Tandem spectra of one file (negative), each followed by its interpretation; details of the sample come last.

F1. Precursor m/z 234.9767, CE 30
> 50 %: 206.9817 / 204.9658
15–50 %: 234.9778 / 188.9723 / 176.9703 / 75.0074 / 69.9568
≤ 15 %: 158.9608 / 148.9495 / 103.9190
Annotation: Reads as inorganic or metal-containing ion. Confidence 0.80. Retention 1.0 min.

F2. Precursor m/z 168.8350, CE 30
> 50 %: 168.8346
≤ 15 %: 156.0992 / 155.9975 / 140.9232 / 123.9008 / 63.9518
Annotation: Reads as inorganic or metal-containing ion. Confidence 0.65. Retention 1.0 min.

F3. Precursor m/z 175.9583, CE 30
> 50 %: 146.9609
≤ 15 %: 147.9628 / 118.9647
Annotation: Reads as inorganic or metal-containing ion. Confidence 0.80. Retention 1.0 min.

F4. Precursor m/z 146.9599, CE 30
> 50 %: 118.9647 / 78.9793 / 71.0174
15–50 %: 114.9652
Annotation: Reads as inorganic or metal-containing ion. Confidence 0.65. Retention 1.0 min.

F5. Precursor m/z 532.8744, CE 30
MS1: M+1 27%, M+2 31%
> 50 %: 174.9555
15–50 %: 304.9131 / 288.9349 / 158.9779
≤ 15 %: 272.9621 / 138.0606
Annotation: Reads as inorganic or metal-containing ion. Confidence 0.80. Retention 1.0 min.

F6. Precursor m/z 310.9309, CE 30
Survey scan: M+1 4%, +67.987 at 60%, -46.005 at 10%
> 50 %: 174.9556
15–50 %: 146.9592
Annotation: Reads as inorganic or metal-containing ion. A better scan would help confirm this. Confidence 0.78. Retention 1.0 min.

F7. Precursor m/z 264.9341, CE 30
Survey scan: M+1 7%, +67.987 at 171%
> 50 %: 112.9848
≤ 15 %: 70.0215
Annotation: Reads as inorganic or metal-containing ion. Confidence 0.65. Retention 1.1 min.

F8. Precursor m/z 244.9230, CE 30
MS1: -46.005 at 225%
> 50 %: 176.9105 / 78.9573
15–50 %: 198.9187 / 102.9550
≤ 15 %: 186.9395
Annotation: Reads as inorganic or metal-containing ion. Confidence 0.65. Retention 1.1 min.

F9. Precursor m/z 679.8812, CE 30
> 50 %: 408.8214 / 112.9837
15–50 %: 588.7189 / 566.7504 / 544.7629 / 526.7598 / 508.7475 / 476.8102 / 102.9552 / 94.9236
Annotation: Reads as inorganic or metal-containing ion. Confidence 0.65. Retention 1.1 min.

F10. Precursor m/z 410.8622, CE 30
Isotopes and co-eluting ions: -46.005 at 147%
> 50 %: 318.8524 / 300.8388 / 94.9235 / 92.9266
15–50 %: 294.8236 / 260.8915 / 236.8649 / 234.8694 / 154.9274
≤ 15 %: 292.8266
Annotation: Reads as inorganic or metal-containing ion. Confidence 0.80. Retention 1.1 min.

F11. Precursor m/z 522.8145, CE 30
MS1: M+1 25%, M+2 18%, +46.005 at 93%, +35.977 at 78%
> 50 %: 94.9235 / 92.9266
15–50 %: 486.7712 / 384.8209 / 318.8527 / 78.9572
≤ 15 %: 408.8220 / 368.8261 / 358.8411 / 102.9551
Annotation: Reads as inorganic or metal-containing ion. Confidence 0.80. Retention 1.1 min.

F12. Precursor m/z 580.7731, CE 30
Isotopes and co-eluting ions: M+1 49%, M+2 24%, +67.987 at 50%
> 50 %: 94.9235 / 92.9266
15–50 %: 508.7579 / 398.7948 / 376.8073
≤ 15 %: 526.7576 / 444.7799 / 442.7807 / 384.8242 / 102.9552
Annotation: Reads as inorganic or metal-containing ion. Confidence 0.65. Retention 1.1 min.

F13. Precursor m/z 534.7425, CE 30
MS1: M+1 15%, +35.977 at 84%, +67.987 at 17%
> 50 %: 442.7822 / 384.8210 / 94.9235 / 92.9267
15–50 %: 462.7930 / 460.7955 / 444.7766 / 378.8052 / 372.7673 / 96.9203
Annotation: Reads as inorganic or metal-containing ion. Confidence 0.65. Retention 1.1 min.

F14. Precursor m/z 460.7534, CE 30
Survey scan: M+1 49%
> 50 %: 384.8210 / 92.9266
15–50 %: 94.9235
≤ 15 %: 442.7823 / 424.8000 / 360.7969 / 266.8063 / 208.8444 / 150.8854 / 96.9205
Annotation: Reads as inorganic or metal-containing ion. Confidence 0.65. Retention 1.1 min.

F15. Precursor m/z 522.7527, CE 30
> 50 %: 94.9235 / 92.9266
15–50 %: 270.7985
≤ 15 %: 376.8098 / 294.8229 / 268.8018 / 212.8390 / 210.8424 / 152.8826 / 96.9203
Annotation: Reads as inorganic or metal-containing ion. Confidence 0.65. Retention 1.1 min.

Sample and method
Source: Homo sapiens
Mass spectrometer: Agilent 6545 QTOF
Extract: 80% methanol
Material: breast cancer cells
Strain: MDA-MB-231
Genotype: KDM2B knockdown (shKDM2B)
Run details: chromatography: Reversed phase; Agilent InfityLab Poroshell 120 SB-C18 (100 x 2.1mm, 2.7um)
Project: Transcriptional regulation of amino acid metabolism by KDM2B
